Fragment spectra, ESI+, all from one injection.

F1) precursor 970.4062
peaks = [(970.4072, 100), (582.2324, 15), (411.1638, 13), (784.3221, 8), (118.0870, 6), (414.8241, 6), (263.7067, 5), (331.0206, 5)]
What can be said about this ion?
Ion C49H57N9NaO11+, likely [M+Na]+ of C49H57N9O11; structure open. Another ion of the same compound would help confirm this. Elutes at 2.4 min.
Peak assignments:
- 118.0870: C5H12NO2+
- 970.4072: precursor

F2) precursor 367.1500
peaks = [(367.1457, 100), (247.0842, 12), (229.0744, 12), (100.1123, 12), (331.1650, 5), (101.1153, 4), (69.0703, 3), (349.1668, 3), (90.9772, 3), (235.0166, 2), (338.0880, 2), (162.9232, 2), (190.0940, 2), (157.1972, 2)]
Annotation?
Small ions: 100.1123 C6H14N+, 69.0703 C5H9+. Formula candidates: C17H23N2O7+, score 0.18. Elutes at 2.6 min.

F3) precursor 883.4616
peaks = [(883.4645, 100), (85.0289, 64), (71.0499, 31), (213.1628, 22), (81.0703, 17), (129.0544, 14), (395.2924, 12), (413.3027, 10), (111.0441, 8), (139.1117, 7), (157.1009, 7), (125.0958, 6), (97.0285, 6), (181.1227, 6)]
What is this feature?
Small ions: 157.1009 C12H13+, 85.0289 C4H5O2+, 81.0703 C6H9+, 71.0499 C4H7O+. Elutes at 2.4 min.

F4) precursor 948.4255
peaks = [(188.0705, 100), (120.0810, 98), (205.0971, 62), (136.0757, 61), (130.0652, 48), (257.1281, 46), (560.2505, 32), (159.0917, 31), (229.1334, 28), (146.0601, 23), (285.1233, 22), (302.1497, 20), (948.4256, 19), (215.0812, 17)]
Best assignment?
Ion C49H58N9O11+, likely [M+H]+ of C49H57N9O11; structure open. Class: Carboxylic acids and derivatives. Elutes at 2.4 min.
Peak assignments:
- 120.0810: C8H10N+
- 130.0652: C9H8N+
- 136.0757: C8H10NO+
- 146.0601: C9H8NO+
- 159.0917: C10H11N2+
- 188.0705: C11H10NO2+
- 205.0971: C11H13N2O2+
- 215.0812: C12H11N2O2+
- 229.1334: C14H17N2O+
- 257.1281: C15H17N2O2+
- 285.1233: C16H17N2O3+
- 302.1497: C16H20N3O3+
- 948.4256: precursor

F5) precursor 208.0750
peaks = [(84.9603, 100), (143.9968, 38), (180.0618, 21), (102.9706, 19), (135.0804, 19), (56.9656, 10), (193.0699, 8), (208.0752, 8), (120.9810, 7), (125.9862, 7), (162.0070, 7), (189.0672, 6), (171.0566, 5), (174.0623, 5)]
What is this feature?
Likely calcium adduct ion: CaC8H17O2Na+. Elutes at 2.4 min.

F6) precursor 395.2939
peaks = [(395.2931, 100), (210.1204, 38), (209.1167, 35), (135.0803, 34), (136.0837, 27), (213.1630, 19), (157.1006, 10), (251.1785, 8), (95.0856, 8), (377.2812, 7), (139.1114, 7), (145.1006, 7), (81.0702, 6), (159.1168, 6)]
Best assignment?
Best ion formula, uncertain: C27H39O2+. Another ion of the same compound would help confirm this. Elutes at 2.5 min.

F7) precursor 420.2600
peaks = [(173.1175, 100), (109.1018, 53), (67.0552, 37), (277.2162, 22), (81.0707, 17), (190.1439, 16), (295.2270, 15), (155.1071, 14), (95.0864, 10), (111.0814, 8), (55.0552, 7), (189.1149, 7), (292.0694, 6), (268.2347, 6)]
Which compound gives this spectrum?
Best ion formula, uncertain: C20H38NO8+. Elutes at 2.5 min.
Peak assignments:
- 55.0552: C4H7+
- 67.0552: C5H7+
- 81.0707: C6H9+
- 95.0864: C7H11+
- 109.1018: C8H13+
- 111.0814: C7H11O+
- 155.1071: C9H15O2+
- 173.1175: C9H17O3+
- 190.1439: C9H20NO3+
- 277.2162: C18H29O2+
- 295.2270: C18H31O3+

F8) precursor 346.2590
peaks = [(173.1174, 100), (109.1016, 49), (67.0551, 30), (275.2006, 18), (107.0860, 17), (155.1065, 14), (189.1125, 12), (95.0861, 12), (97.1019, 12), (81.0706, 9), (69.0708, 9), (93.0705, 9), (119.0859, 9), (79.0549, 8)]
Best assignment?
Ion C18H36NO5+, likely [M+NH4]+ of C18H32O5; structure open. Class: Fatty Acyls. Elutes at 2.5 min.
Peak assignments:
- 67.0551: C5H7+
- 69.0708: C5H9+
- 79.0549: C6H7+
- 81.0706: C6H9+
- 93.0705: C7H9+
- 95.0861: C7H11+
- 97.1019: C7H13+
- 107.0860: C8H11+
- 109.1016: C8H13+
- 119.0859: C9H11+
- 155.1065: C9H15O2+
- 173.1174: C9H17O3+
- 189.1125: C9H17O4+
- 275.2006: C18H27O2+ (loss of H9NO3)

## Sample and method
Organism or sample type: Solanum tuberosum
Instrument: Orbitrap
Study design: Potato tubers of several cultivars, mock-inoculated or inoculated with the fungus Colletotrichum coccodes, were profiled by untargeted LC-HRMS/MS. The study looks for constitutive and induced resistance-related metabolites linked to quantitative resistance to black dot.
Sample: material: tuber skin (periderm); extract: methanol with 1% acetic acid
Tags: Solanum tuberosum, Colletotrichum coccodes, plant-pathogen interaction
